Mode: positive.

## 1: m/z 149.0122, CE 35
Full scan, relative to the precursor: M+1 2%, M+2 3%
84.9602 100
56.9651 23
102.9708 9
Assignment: Probably not a sample metabolite as such: calcium adduct ion, CaC3H9O4+. (p = 0.96). Retention time: 521 s.

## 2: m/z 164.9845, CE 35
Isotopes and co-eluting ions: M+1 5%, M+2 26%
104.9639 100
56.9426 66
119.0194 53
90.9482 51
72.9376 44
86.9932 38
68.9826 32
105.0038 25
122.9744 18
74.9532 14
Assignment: Likely inorganic or metal-containing ion. (p = 0.80). Retention time: 522 s.

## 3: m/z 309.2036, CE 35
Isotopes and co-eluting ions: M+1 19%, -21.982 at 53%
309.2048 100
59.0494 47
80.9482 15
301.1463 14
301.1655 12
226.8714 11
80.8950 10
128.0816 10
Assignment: Ion formula C16H30NaO4+; adduct and structure open. This ion alone may not settle the call. Retention time: 522 s.

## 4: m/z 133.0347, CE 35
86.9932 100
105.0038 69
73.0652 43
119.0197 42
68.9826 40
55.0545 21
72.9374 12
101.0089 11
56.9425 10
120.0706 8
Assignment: Probably not a sample metabolite as such: magnesium adduct ion, MgC3H9O4+. (p = 0.97) The spectrum may be mixed. Retention time: 523 s.

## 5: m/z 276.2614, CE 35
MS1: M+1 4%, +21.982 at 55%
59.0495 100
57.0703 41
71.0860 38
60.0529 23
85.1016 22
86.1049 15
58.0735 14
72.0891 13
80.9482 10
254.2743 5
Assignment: C16H35O3+; most likely C16H34O3 as [M+H]+. No structure assigned. What was isolated is the M+1 isotope of that ion. (p = 0.92). Retention time: 523 s.

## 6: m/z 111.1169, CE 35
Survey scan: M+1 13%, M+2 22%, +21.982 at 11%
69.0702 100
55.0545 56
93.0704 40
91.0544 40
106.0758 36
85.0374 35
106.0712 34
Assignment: Ion formula C8H15+; adduct and structure open. Retention time: 524 s.

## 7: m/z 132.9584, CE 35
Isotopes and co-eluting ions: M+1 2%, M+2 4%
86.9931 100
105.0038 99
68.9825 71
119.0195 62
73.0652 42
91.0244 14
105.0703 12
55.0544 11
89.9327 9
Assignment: Not annotated. Retention time: 524 s.

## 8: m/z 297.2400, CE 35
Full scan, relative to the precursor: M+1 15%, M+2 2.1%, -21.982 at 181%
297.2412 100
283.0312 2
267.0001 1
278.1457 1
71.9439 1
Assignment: Ion formula C16H34NaO3+; adduct and structure open. This ion alone may not settle the call. Retention time: 526 s.

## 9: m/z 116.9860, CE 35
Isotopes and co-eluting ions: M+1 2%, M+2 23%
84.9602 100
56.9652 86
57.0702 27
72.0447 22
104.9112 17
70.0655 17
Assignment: Likely inorganic or metal-containing ion. This scan alone may not settle the call. (p = 0.78). Retention time: 526 s.

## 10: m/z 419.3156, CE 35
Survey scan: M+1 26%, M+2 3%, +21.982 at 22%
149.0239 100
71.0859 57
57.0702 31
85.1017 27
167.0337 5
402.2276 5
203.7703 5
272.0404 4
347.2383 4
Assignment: Ranked ion formulas (unconfirmed): C26H43O4+ (score 0.85, explains 54%). The first would be C26H42O4 as [M+H]+. Assuming C26H43O4+: assigned ions: 167.0337 C8H7O4+, 149.0239 C8H5O3+, 85.1017 C6H13+, 71.0859 C5H11+, 57.0702 C4H9+. Retention time: 527 s.

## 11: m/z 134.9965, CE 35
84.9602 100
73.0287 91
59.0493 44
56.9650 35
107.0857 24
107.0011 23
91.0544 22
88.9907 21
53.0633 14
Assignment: Likely metal adduct ion. This scan alone may not settle the call. (p = 0.83) The spectrum may be mixed. Retention time: 527 s.

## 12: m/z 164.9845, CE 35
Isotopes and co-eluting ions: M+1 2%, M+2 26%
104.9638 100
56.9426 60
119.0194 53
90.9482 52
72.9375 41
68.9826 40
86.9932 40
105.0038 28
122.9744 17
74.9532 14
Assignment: Likely inorganic or metal-containing ion. (p = 0.80). Retention time: 527 s.

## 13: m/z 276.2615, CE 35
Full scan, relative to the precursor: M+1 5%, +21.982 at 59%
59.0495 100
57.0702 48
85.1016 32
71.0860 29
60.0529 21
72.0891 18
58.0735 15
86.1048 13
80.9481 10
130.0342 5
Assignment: C16H35O3+; most likely C16H34O3 as [M+H]+. No structure assigned. What was isolated is the M+1 isotope of that ion. (p = 0.92). Retention time: 528 s.

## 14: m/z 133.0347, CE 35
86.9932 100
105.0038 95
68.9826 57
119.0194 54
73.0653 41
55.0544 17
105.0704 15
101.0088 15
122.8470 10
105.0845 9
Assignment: Probably not a sample metabolite as such: magnesium adduct ion, MgC3H9O4+. (p = 0.97) The spectrum may be mixed. Retention time: 528 s.

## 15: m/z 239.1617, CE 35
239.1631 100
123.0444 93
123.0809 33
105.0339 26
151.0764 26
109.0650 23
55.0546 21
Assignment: By mass alone: 55.0546 C4H7+. Ranked ion formulas (unconfirmed): C12H24NaO3+ (score 0.35, explains 85%). The spectrum may be mixed. Retention time: 528 s.

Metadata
Species: Vibrio cholerae
MS platform: Thermo Fusion Orbitrap
Method: rp pos
Material: bacterial cells
Strain: N16961 background
Run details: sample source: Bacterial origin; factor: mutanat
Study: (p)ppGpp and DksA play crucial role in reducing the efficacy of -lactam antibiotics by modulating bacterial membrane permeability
